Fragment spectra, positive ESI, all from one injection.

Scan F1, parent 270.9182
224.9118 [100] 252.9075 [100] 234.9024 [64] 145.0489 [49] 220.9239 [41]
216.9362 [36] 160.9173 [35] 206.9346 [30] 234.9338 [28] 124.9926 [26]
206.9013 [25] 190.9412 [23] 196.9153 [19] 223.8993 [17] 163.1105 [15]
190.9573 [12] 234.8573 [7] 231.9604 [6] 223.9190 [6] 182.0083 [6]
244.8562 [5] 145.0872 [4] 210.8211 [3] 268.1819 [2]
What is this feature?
Likely inorganic or metal-containing ion. This scan alone may not settle the call. Eluted at 0.9 min.

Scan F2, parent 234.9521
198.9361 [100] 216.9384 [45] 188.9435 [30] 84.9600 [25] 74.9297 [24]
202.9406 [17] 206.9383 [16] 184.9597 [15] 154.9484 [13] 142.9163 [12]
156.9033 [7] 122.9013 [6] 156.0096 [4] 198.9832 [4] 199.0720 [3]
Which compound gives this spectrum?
Likely inorganic or metal-containing ion. This scan alone may not settle the call. Eluted at 0.8 min.

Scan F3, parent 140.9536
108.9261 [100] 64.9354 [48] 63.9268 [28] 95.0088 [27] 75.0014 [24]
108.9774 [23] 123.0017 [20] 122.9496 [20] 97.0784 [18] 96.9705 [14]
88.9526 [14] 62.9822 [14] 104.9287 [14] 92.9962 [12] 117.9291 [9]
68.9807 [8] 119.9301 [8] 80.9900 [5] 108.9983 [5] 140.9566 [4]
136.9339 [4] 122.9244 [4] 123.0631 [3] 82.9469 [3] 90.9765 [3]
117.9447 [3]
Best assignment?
Likely inorganic or metal-containing ion. This scan alone may not settle the call. Eluted at 1.0 min.

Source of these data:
Organism: Mus musculus
Instrument: 6545 Q-TOF LC/MS
Preparation in this study: BALF extracted with chloroform-methanol-water (1:3:1); LC-MS/MS on Agilent 6545 Q-TOF, Poroshell 120 SB-C18 column (2.1 x 100 mm, 2.7 um), positive electrospray.
Extract: chloroform-methanol-water (1:3:1)
Latitude and longitude as deposited: 40.00 N, 83.02 W
Material: bronchoalveolar lavage fluid
Treatment: untreated control
Health: healthy
Study: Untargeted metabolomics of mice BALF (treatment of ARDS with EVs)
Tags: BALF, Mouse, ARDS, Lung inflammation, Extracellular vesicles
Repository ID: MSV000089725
